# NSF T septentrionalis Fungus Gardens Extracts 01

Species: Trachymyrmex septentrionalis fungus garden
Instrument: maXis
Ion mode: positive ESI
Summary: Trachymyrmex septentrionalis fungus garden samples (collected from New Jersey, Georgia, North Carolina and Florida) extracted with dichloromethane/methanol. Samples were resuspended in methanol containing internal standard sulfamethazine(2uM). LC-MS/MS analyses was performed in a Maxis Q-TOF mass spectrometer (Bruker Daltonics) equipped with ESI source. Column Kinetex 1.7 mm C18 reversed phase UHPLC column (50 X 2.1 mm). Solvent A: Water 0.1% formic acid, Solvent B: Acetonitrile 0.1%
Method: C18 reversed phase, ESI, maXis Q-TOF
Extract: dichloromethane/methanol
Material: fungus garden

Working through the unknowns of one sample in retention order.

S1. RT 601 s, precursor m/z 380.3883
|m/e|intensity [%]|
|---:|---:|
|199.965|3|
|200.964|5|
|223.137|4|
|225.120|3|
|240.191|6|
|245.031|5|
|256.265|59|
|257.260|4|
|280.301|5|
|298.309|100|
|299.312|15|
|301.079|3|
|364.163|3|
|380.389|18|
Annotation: The ion is C25H50NO+. This scan alone may not settle the call.
Assigned peaks: 380.389 precursor; 298.309 C19H40NO+

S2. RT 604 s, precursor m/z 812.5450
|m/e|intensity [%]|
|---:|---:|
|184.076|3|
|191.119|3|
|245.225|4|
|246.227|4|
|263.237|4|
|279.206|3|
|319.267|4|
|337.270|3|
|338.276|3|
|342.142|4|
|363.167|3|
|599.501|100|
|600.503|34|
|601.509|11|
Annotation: Ion formula probably C44H79NO10P+.
Assigned peaks: 599.501 C39H67O4+; 263.237 C18H31O+

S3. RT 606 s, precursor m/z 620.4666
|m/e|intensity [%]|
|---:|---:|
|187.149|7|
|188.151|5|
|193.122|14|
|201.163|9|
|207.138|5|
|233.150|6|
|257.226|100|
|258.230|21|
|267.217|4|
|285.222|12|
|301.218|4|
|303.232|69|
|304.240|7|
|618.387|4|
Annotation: Ion C40H62NO4+, likely [M+NH4]+ of C40H58O4; structure open.
Assigned peaks: 303.232 C20H31O2+; 285.222 C20H29O+; 257.226 C19H29+; 207.138 C13H19O2+; 201.163 C15H21+; 193.122 C12H17O2+; 187.149 C14H19+

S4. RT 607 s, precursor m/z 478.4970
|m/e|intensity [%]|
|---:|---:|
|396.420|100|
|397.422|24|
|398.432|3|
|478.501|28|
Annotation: Ion formula probably C32H64NO+. This scan alone may not settle the call.
Assigned peaks: 478.501 precursor; 396.420 C26H54NO+

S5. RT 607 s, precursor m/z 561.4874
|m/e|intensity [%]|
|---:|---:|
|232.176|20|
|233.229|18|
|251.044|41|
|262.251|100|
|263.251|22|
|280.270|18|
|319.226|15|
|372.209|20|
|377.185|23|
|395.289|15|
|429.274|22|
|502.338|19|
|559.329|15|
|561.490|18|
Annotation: Ion formula probably C36H65O4+. Much of the strong signal is not assigned to this ion.

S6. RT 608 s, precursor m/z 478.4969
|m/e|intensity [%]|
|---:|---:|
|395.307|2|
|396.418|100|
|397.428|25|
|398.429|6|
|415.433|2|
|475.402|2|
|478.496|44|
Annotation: Ion formula probably C32H64NO+.
Assigned peaks: 478.496 precursor; 396.418 C26H54NO+

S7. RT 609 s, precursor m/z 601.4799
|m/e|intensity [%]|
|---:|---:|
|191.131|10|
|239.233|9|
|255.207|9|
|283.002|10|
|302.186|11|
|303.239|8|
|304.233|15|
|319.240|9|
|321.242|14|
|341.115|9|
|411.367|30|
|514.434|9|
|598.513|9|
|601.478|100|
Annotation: Ion formula probably C36H66NaO5+. Another ion of the same compound would help confirm this.

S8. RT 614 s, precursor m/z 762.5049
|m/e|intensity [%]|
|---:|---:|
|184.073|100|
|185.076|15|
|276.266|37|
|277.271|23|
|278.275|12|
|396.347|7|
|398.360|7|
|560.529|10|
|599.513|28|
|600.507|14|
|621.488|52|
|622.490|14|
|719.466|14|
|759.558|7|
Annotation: Ion formula probably C41H74NNaO8P+. Class: Glycerophospholipids.
Assigned peaks: 599.513 C36H72O4P+; 396.347 C24H46NO3+; 276.266 C17H35NNa+

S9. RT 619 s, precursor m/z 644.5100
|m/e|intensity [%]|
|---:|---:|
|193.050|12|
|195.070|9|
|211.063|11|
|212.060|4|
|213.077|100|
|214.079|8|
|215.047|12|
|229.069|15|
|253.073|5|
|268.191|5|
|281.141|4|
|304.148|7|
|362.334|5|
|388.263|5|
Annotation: Ion formula probably C36H70NO8+. This scan alone may not settle the call.

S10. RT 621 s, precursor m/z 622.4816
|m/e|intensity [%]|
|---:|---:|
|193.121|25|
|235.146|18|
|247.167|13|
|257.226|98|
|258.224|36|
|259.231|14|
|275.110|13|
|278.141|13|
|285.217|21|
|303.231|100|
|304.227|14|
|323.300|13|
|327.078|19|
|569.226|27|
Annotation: Ion formula probably C40H64NO4+.

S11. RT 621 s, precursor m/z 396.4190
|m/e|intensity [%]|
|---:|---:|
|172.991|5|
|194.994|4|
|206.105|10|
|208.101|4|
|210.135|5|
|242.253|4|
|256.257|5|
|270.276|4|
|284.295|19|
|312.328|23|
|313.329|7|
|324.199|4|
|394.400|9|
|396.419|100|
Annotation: Ion formula probably C26H54NO+. This scan alone may not settle the call.

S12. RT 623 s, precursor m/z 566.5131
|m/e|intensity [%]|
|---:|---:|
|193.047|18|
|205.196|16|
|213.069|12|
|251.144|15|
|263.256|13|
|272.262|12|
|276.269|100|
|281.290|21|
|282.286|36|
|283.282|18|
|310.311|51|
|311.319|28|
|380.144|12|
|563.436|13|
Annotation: A weak lead: Cer 35:2;O3, C35H67NO4, [M+H]+.

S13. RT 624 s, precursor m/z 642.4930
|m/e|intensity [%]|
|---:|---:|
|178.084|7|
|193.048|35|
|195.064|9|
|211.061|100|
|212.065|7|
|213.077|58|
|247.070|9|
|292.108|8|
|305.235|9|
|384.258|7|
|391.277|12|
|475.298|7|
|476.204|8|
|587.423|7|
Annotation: Ion formula probably C36H68NO8+. Another ion of the same compound would help confirm this.

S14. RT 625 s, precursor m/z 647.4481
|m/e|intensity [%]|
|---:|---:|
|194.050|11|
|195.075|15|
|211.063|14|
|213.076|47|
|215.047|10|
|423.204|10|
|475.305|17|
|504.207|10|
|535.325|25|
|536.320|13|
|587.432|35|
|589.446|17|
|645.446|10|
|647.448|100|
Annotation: Ion formula probably C36H64NaO8+. This scan alone may not settle the call.

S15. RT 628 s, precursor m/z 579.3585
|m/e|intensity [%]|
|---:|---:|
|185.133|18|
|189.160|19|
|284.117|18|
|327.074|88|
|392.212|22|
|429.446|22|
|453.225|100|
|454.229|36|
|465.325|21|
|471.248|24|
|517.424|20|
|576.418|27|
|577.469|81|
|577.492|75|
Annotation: Ion formula probably C36H52O4P+. This scan alone may not settle the call. Much of the strong signal is not assigned to this ion.

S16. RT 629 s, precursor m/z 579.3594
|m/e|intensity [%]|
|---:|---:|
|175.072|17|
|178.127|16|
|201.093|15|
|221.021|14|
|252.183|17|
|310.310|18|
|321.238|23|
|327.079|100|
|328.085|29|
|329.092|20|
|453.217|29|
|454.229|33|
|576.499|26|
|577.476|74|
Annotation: Ion formula probably C36H52O4P+. This scan alone may not settle the call.

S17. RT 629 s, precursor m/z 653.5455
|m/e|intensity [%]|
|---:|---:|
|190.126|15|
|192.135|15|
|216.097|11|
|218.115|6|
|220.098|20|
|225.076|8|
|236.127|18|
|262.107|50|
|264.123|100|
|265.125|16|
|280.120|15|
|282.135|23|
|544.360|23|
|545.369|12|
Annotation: Ion formula probably C38H73N2O6+. Another ion of the same compound would help confirm this.
Assigned peaks: 264.123 C14H18NO4+; 262.107 C14H16NO4+; 236.127 C13H18NO3+; 225.076 C11H13O5+

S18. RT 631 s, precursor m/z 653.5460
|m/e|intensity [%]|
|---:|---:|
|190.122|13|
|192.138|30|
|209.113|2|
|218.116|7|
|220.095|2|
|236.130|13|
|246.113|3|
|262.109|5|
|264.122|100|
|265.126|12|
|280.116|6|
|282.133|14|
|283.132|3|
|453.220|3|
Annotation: Ion formula probably C38H73N2O6+. Another ion of the same compound would help confirm this.
Assigned peaks: 282.133 C14H20NO5+; 264.122 C14H18NO4+; 236.130 C16H16N2+•; 192.138 C12H18NO+; 190.122 C12H16NO+

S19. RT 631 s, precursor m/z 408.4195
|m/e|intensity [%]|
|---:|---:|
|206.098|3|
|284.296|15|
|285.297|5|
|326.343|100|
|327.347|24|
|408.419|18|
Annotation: Ion formula probably C27H54NO+. This scan alone may not settle the call.
Assigned peaks: 408.419 precursor; 326.343 C21H44NO+

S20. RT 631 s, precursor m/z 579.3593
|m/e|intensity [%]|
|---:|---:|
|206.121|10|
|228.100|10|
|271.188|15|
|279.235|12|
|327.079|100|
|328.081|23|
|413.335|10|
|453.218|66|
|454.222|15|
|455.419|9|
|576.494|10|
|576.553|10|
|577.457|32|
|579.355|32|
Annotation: Ion formula probably C36H52O4P+. Class: Organic phosphoric acids and derivatives.
Assigned peaks: 579.355 precursor; 453.218 C27H34O4P+; 327.079 C18H16O4P+
Structure candidates for C36H51O4P [M+H]+, most likely first: 0.18 bis(2-nonylphenyl) phenyl phosphate, CCCCCCCCCc1ccccc1OP(=O)(Oc1ccccc1)Oc1ccccc1CCCCCCCCC; 0.13 bis(4-nonylphenyl) phenyl phosphate, CCCCCCCCCc1ccc(OP(=O)(Oc2ccccc2)Oc2ccc(CCCCCCCCC)cc2)cc1; 0.69 none of these

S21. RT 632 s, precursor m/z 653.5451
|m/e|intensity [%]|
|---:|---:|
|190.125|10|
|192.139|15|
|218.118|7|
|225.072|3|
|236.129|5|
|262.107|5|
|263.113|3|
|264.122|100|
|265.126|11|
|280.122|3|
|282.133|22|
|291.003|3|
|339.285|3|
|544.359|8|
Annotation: Ion formula probably C38H73N2O6+. Another ion of the same compound would help confirm this.
Assigned peaks: 282.133 C14H20NO5+; 264.122 C14H18NO4+; 262.107 C14H16NO4+; 236.129 C13H18NO3+; 218.118 C13H16NO2+; 192.139 C12H18NO+

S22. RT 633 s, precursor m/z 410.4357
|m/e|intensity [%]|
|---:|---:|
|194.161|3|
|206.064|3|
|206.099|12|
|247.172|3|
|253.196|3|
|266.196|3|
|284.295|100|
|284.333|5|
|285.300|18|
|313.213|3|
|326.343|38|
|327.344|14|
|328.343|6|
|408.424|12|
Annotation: Ion C27H56NO+, likely [M+H]+ of C27H55NO; structure open. This scan alone may not settle the call.
Assigned peaks: 326.343 C21H44NO+; 284.295 C18H38NO+
Structure candidates for C27H55NO [M+H]+, most likely first: 0.12 N-nonyloctadecanamide, CCCCCCCCCCCCCCCCCC(=O)NCCCCCCCCC; 0.88 none of these

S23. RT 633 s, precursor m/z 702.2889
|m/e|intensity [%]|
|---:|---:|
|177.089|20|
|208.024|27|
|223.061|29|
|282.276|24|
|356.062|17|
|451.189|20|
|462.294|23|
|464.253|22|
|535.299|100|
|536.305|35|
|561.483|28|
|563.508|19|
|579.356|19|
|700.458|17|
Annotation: Unknown.

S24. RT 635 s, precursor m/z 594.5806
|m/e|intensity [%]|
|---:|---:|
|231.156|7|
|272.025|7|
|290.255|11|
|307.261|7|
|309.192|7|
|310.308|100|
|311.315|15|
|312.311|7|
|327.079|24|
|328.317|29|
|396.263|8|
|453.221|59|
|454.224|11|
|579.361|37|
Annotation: Ion formula probably C38H76NO3+. Much of the strong signal is not assigned to this ion.

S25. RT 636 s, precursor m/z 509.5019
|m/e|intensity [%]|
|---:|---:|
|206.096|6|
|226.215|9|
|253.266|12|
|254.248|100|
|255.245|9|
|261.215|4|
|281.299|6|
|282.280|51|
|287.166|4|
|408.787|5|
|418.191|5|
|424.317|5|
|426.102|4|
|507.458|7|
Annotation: [M+H]+ of C32H64N2O2; a weak lead is N-[2-(tetradecanoylamino)ethyl]hexadecanamide, CCCCCCCCCCCCCCCC(=O)NCCNC(=O)CCCCCCCCCCCCC or something close to it.
Assigned peaks: 254.248 C16H32NO+
Structure candidates for C32H64N2O2 [M+H]+, most likely first: 0.70 N-[2-(tetradecanoylamino)ethyl]hexadecanamide, CCCCCCCCCCCCCCCC(=O)NCCNC(=O)CCCCCCCCCCCCC; 0.30 none of these

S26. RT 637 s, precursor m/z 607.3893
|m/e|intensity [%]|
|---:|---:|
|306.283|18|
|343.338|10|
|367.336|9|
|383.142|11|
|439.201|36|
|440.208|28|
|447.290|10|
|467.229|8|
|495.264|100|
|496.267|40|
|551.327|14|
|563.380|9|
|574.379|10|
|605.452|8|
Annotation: Ion formula probably C38H56O4P+. This scan alone may not settle the call.
Assigned peaks: 551.327 C34H48O4P+; 495.264 C30H40O4P+; 439.201 C26H32O4P+; 367.336 C27H43+

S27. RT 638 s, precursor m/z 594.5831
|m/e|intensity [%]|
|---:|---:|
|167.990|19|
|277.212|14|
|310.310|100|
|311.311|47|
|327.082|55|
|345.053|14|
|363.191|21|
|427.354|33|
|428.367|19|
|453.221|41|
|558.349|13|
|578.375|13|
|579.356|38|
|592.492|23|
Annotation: Ion formula probably C38H76NO3+. This scan alone may not settle the call. Much of the strong signal is not assigned to this ion.

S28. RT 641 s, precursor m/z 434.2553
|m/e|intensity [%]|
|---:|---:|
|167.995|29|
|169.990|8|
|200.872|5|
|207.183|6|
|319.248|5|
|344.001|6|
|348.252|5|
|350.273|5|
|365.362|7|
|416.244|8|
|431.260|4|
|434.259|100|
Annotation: Tentative formulas, best first: C21H40NO6S+ (score 0.53, explains 60%). If right, neutral C21H39NO6S, [M+H]+. Assuming C21H40NO6S+: peaks explained: 416.244 C21H38NO5S+, 350.273 C18H40NO3S+, 348.252 C21H34NO3+, 319.248 C17H35O5+, 169.990 C6H4NO3S+, 167.995 C3H6NO5S+. Mass differences fit H2O to 416.244.

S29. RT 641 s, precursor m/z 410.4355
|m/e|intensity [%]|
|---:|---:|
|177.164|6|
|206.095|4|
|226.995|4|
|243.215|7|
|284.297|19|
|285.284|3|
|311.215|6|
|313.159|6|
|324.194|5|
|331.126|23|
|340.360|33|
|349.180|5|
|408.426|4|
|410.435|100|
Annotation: The ion is C27H56NO+. This scan alone may not settle the call.
